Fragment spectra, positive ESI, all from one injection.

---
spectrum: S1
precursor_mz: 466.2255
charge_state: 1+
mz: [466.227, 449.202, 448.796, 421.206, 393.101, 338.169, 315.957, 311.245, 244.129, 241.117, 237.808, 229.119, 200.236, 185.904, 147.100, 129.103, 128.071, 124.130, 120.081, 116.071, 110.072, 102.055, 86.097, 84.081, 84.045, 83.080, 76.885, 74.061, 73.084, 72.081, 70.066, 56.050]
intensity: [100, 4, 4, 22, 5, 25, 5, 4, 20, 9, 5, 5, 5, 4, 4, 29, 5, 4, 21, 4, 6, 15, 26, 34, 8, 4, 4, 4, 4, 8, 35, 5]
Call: By mass alone: 129.103 C6H13N2O+, 128.071 C6H10NO2+, 120.081 C8H10N+, 116.071 C5H10NO2+, 110.072 C5H8N3+, 102.055 C4H8NO2+, 86.097 C5H12N+, 84.081 C5H10N+, 84.045 C4H6NO+, 74.061 C3H8NO+, 72.081 C4H10N+, 70.066 C4H8N+, 56.050 C3H6N+. Commonly read as 120.081 (phenylalanine immonium), 110.072 (histidine immonium), 86.097 (leucine or isoleucine immonium), though other structures fit. No confident formula. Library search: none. Eluted at 2.6 min.

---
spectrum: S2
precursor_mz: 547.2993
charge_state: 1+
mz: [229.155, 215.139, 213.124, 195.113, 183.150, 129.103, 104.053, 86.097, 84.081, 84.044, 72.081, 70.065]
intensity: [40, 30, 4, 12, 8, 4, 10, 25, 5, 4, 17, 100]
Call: By mass alone: 86.097 C5H12N+, 72.081 C4H10N+, 70.065 C4H8N+. Commonly read as 86.097 (leucine or isoleucine immonium), 70.065 (proline immonium), though other structures fit. Formula candidates: C27H44N2NaO8+ (92% of fragment height). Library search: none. Eluted at 3.8 min.

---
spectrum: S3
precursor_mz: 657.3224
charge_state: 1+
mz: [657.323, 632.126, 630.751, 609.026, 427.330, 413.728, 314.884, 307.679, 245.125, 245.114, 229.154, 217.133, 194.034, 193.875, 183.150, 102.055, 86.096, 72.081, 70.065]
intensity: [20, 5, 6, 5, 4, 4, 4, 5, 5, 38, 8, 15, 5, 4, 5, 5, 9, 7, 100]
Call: Ion C30H46N6NaO9+, likely [M+Na]+ of C30H46N6O9; structure open. This ion alone may not settle the call. Eluted at 3.9 min.
Annotated peaks: 70.065: C4H8N+; 72.081: C4H10N+; 86.096: C5H12N+; 102.055: C4H8NO2+; 183.150: C10H19N2O+; 217.133: C13H17N2O+; 245.114: C10H17N2O5+; 245.125: C9H17N4O4+; 657.323: C30H46N6NaO9+ (precursor)

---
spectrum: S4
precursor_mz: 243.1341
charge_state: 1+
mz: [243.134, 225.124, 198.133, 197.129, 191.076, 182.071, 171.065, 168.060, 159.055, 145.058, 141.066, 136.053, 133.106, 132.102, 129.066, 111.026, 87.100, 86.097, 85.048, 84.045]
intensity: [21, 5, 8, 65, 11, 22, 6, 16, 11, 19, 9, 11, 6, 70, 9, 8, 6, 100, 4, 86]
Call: Ion C11H19N2O4+, likely [M+H]+ of C11H18N2O4; structure open. Likely class: Carboxylic acids and derivatives. Eluted at 3.5 min.
Ranked candidates for C11H18N2O4 [M+H]+: 3-(5-butan-2-yl-3,6-dioxopiperazin-2-yl)propanoic acid, CCC(C)C1NC(=O)C(CCC(=O)O)NC1=O (0.07); PyroglutamylIsoleucine, CCC(C)C(NC(=O)C1CCC(=O)N1)C(=O)O (0.06); Pyroglutamylleucine, CC(C)CC(NC(=O)C1CCC(=O)N1)C(=O)O (0.05); none of these (0.82)
Annotated peaks: 84.045: C4H6NO+; 86.097: C5H12N+; 129.066: C5H9N2O2+; 132.102: C6H14NO2+; 136.053: C8H8O2+•; 141.066: C6H9N2O2+; 159.055: C9H7N2O+; 171.065: C8H11O4+; 197.129: C10H17N2O2+; 225.124: C11H17N2O3+; 243.134: C11H19N2O4+ (precursor)

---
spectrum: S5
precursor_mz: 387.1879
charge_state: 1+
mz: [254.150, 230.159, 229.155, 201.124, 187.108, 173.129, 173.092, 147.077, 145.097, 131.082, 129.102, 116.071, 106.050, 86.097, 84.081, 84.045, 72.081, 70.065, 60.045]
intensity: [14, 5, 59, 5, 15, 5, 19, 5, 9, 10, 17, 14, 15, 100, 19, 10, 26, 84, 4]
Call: Tentative composition C16H27N4O7+. Eluted at 2.5 min.
Annotated peaks: 60.045: C2H6NO+; 70.065: C4H8N+; 72.081: C4H10N+; 84.045: C4H6NO+; 84.081: C5H10N+; 86.097: C5H12N+; 106.050: C3H8NO3+; 116.071: C5H10NO2+; 129.102: C6H13N2O+; 131.082: C5H11N2O2+; 145.097: C6H13N2O2+; 147.077: C5H11N2O3+; 173.092: C7H13N2O3+; 173.129: C8H17N2O2+; 187.108: C8H15N2O3+; 201.124: C9H17N2O3+; 229.155: C11H21N2O3+; 254.150: C12H20N3O3+

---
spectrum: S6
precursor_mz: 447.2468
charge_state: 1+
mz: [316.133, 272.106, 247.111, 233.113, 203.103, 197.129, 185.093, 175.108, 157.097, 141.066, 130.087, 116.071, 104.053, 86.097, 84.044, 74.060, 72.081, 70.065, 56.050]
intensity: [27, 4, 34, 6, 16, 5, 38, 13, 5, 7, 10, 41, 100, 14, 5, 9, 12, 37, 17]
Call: By mass alone: 141.066 C6H9N2O2+, 130.087 C6H12NO2+, 116.071 C5H10NO2+, 86.097 C5H12N+, 74.060 C3H8NO+, 72.081 C4H10N+, 70.065 C4H8N+, 56.050 C3H6N+. Commonly read as 70.065 (proline immonium), though other structures fit. No confident formula. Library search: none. Eluted at 2.7 min.

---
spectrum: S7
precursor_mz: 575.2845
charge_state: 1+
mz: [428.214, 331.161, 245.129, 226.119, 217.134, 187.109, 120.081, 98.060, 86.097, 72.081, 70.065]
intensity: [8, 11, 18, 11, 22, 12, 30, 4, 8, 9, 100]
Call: [M+H]+ of C27H38N6O8; a weak lead is NC(=O)CCC(NC(=O)C1CCCN1C(=O)C1CCCN1C(=O)C(N)Cc1ccccc1)C(=O)NC(CO)C(=O)O or something close to it. Likely class: Polypeptides. Eluted at 2.6 min.
Ranked candidates for C27H38N6O8 [M+H]+: NC(=O)CCC(NC(=O)C1CCCN1C(=O)C1CCCN1C(=O)C(N)Cc1ccccc1)C(=O)NC(CO)C(=O)O (0.42); none of these (0.58)
Annotated peaks: 70.065: C4H8N+; 72.081: C4H10N+; 86.097: C5H12N+; 98.060: C5H8NO+; 120.081: C8H10N+; 187.109: C8H15N2O3+; 217.134: C13H17N2O+; 226.119: C10H16N3O3+; 245.129: C14H17N2O2+; 331.161: C13H23N4O6+; 428.214: C18H30N5O7+

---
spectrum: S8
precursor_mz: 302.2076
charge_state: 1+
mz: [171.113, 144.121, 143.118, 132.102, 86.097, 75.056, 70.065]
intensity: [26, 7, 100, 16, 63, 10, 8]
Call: [M+H]+ of C14H27N3O4; a weak lead is Gly-Leu-Ile, CCC(C)C(NC(=O)C(CC(C)C)NC(=O)CN)C(=O)O or something close to it. Eluted at 3.7 min.
Ranked candidates for C14H27N3O4 [M+H]+: Gly-Ile-Ile, CCC(C)C(NC(=O)C(NC(=O)CN)C(C)CC)C(=O)O (0.17); Gly-Leu-Ile, CCC(C)C(NC(=O)C(CC(C)C)NC(=O)CN)C(=O)O (0.05); Gly-Ile-Leu, CCC(C)C(NC(=O)CN)C(=O)NC(CC(C)C)C(=O)O (0.04); none of these (0.74)
Annotated peaks: 70.065: C4H8N+; 75.056: C2H7N2O+; 86.097: C5H12N+; 132.102: C6H14NO2+; 143.118: C7H15N2O+; 171.113: C8H15N2O2+

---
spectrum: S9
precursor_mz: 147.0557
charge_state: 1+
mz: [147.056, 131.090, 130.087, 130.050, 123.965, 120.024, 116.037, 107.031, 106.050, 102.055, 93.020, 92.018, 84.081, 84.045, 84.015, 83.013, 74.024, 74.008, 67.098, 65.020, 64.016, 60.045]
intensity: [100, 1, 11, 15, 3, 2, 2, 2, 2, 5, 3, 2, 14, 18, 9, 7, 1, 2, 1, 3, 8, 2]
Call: By mass alone: 84.081 C5H10N+. Commonly read as 84.081 (lysine or pipecolate immonium), though other structures fit. No confident formula. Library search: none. Eluted at 3.0 min.

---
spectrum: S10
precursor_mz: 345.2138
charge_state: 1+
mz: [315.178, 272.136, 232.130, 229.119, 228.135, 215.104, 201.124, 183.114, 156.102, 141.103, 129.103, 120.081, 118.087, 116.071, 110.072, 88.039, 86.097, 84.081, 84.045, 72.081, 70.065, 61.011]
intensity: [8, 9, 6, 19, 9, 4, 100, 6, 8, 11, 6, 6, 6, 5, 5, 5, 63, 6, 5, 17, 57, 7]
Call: Ion C15H29N4O5+, likely [M+H]+ of C15H28N4O5; structure open. Eluted at 3.0 min.
Ranked candidates for C15H28N4O5 [M+H]+: Ile-Asn-Val, CCC(C)C(N)C(=O)NC(CC(N)=O)C(=O)NC(C(=O)O)C(C)C (0.15); Leu-Asn-Val, CC(C)CC(N)C(=O)NC(CC(N)=O)C(=O)NC(C(=O)O)C(C)C (0.11); CC(C)CC(N)C(=O)NC(CC(=O)O)C(=O)NC(C(N)=O)C(C)C (in silico) (0.03); none of these (0.71)
Annotated peaks: 70.065: C4H8N+; 72.081: C4H10N+; 84.045: C4H6NO+; 84.081: C5H10N+; 86.097: C5H12N+; 88.039: C3H6NO2+; 110.072: C5H8N3+; 116.071: C5H10NO2+; 118.087: C5H12NO2+; 120.081: C8H10N+; 129.103: C6H13N2O+; 141.103: C7H13N2O+; 156.102: C8H14NO2+; 183.114: C9H15N2O2+; 201.124: C9H17N2O3+; 215.104: C9H15N2O4+; 228.135: C10H18N3O3+; 229.119: C10H17N2O4+; 232.130: C9H18N3O4+

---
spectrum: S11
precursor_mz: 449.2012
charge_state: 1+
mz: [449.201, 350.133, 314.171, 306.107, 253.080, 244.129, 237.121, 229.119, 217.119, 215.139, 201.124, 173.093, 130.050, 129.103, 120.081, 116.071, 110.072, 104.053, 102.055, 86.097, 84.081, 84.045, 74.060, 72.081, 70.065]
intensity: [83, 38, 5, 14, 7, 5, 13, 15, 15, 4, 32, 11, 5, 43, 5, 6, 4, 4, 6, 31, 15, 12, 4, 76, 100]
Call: By mass alone: 173.093 C7H13N2O3+, 129.103 C6H13N2O+, 120.081 C8H10N+, 116.071 C5H10NO2+, 102.055 C4H8NO2+, 86.097 C5H12N+, 84.081 C5H10N+, 84.045 C4H6NO+, 72.081 C4H10N+, 70.065 C4H8N+. Commonly read as 86.097 (leucine or isoleucine immonium), 84.081 (lysine or pipecolate immonium), 70.065 (proline immonium), though other structures fit. Formula candidates: C19H30N4NaO7+ (100% of fragment height). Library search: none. Eluted at 3.0 min.

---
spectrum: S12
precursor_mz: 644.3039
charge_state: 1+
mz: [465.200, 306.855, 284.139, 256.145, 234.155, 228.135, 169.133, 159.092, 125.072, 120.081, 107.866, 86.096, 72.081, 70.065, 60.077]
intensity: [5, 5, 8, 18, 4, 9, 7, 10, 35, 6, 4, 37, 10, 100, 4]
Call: Ion C30H42N7O9+, likely [M+H]+ of C30H41N7O9; structure open. A better scan would help confirm this. Eluted at 3.9 min.
Ranked candidates for C30H41N7O9 [M+H]+: CC(C)C(NC(=O)C(CCC(N)=O)NC(=O)C(CC(=O)O)NC(=O)C(Cc1c[nH]c2ccccc12)NC(=O)C1CCCN1)C(=O)O (in silico) (0.16); none of these (0.84)
Annotated peaks: 70.065: C4H8N+; 72.081: C4H10N+; 86.096: C5H12N+; 120.081: C8H10N+; 125.072: C6H9N2O+; 159.092: C10H11N2+; 228.135: C10H18N3O3+; 256.145: C15H18N3O+; 284.139: C16H18N3O2+

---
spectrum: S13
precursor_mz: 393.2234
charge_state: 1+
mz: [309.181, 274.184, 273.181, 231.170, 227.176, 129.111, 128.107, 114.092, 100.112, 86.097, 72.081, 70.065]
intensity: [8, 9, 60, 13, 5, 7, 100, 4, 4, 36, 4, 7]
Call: Ion C17H33N2O8+, likely [M+H]+ of C17H32N2O8; structure open. Likely class: Carboxylic acids and derivatives. Eluted at 3.8 min.
Annotated peaks: 70.065: C4H8N+; 72.081: C4H10N+; 86.097: C5H12N+; 100.112: C6H14N+; 114.092: C6H12NO+; 128.107: C7H14NO+; 227.176: C12H23N2O2+; 231.170: C11H23N2O3+; 273.181: C13H25N2O4+; 309.181: C16H25N2O4+

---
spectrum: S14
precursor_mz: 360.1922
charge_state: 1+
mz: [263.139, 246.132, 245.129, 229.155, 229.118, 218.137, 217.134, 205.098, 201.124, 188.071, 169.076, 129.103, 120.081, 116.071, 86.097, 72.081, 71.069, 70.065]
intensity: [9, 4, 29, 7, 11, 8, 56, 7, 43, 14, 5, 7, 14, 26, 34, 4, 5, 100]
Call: [M+H]+ of C19H25N3O4; probably Pro-Phe-Pro, O=C(NC(Cc1ccccc1)C(=O)N1CCCC1C(=O)O)C1CCCN1 or a near isomer. Likely class: Polypeptides. Eluted at 3.8 min.
Ranked candidates for C19H25N3O4 [M+H]+: Pro-Phe-Pro, O=C(NC(Cc1ccccc1)C(=O)N1CCCC1C(=O)O)C1CCCN1 (0.72); Phe-Pro-Pro, NC(Cc1ccccc1)C(=O)N1CCCC1C(=O)N1CCCC1C(=O)O (0.05); none of these (0.23)
Annotated peaks: 70.065: C4H8N+; 72.081: C4H10N+; 86.097: C5H12N+; 116.071: C5H10NO2+; 120.081: C8H10N+; 129.103: C6H13N2O+; 169.076: C11H9N2+; 188.071: C11H10NO2+; 201.124: C9H17N2O3+; 205.098: C11H13N2O2+; 217.134: C13H17N2O+; 229.118: C10H17N2O4+; 229.155: C11H21N2O3+; 245.129: C14H17N2O2+; 263.139: C14H19N2O3+

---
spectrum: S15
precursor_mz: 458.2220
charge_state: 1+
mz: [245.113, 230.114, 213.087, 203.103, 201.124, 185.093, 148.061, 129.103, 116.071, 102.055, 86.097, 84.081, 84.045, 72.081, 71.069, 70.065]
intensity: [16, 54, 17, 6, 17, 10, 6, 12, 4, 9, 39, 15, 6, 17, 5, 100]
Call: By mass alone: 148.061 C5H10NO4+, 129.103 C6H13N2O+, 102.055 C4H8NO2+, 86.097 C5H12N+, 84.081 C5H10N+, 84.045 C4H6NO+, 72.081 C4H10N+, 70.065 C4H8N+. Commonly read as 86.097 (leucine or isoleucine immonium), 84.081 (lysine or pipecolate immonium), 70.065 (proline immonium), though other structures fit. No confident formula. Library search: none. Eluted at 2.5 min.

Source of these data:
Species: Staphylococcus aureus
Mass spectrometer: Q Exactive
Study design: Exometabolomics of Staphylococcus aureus USA300 grown in two media, RPMI with 10% LB and cation-adjusted Mueller-Hinton broth, sampled over a time course.
Preparation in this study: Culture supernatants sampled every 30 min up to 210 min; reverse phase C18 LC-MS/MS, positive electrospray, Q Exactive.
Sample metadata: medium: RPMI + 10% LB; method: C18 reverse phase, positive mode, Q Exactive; material: culture supernatant; time: 150 min
Title: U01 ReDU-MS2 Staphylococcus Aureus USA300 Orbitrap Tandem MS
Keywords: RPMI, CA-MHB, Exo-metabolomics
